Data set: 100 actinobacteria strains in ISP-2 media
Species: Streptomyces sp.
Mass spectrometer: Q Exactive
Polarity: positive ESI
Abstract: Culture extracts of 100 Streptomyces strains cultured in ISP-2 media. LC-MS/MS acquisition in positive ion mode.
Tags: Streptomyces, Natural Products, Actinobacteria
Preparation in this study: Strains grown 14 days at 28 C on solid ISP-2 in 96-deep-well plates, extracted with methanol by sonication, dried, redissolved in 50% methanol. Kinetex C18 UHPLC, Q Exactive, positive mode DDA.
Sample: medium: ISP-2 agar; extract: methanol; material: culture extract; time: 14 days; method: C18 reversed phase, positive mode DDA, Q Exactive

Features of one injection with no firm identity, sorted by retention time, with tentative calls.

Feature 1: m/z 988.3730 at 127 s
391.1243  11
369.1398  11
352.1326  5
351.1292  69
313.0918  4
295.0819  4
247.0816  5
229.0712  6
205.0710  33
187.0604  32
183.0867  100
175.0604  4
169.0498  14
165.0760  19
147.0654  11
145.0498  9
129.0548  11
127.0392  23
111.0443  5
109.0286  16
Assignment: By mass alone: 129.0548 C6H9O3+, 127.0392 C6H7O3+, 109.0286 C6H5O2+.

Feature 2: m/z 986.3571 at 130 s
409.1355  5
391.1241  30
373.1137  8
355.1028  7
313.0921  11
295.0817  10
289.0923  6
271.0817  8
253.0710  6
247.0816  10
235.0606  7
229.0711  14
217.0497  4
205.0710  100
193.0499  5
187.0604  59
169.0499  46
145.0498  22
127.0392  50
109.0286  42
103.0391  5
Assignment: By mass alone: 127.0392 C6H7O3+, 109.0286 C6H5O2+.

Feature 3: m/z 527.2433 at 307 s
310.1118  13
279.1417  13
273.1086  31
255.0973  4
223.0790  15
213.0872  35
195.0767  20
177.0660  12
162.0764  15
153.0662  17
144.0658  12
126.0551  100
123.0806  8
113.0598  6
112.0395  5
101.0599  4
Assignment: By mass alone: 144.0658 C6H10NO3+, 126.0551 C6H8NO2+, 113.0598 C6H9O2+.

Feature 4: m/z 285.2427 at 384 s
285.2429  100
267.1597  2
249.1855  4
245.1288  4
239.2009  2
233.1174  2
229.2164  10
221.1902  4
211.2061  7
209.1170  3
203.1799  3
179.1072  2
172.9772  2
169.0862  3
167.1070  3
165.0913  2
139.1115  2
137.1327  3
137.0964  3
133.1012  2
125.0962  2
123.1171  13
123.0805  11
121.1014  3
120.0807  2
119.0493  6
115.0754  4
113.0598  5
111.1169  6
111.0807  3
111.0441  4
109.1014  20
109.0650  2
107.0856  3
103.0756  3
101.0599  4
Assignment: Best ion formula, uncertain: C17H33O3+. Estimated probability 0.88.
Peak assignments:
  101.0599 = C5H9O2+
  103.0756 = C5H11O2+
  107.0856 = C8H11+
  109.0650 = C7H9O+
  109.1014 = C8H13+
  111.0441 = C6H7O2+
  111.0807 = C7H11O+
  111.1169 = C8H15+
  113.0598 = C6H9O2+
  115.0754 = C6H11O2+
  121.1014 = C9H13+
  123.1171 = C9H15+
  125.0962 = C8H13O+
  133.1012 = C10H13+
  137.0964 = C9H13O+
  137.1327 = C10H17+
  139.1115 = C9H15O+
  203.1799 = C15H23+ loss of C2H10O3
  211.2061 = C14H27O+ loss of C3H6O2
  221.1902 = C15H25O+ loss of C2H8O2
  229.2164 = C14H29O2+ loss of C3H4O
  239.2009 = C15H27O2+ loss of C2H6O
  285.2429 = precursor

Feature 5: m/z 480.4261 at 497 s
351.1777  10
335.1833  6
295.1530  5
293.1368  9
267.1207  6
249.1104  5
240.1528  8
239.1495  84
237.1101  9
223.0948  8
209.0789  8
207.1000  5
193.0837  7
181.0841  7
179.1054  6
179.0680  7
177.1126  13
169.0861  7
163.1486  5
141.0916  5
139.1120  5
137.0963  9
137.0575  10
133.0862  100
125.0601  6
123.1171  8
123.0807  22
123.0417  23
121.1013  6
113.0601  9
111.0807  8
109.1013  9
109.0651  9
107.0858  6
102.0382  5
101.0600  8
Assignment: By mass alone: 139.1120 C9H15O+, 137.0963 C9H13O+, 133.0862 C6H13O3+, 125.0601 C7H9O2+, 123.1171 C9H15+, 121.1013 C9H13+, 113.0601 C6H9O2+, 111.0807 C7H11O+, 109.1013 C8H13+, 109.0651 C7H9O+, 107.0858 C8H11+, 101.0600 C5H9O2+. Commonly read as 133.0862 (polyethylene glycol unit), though other structures fit.
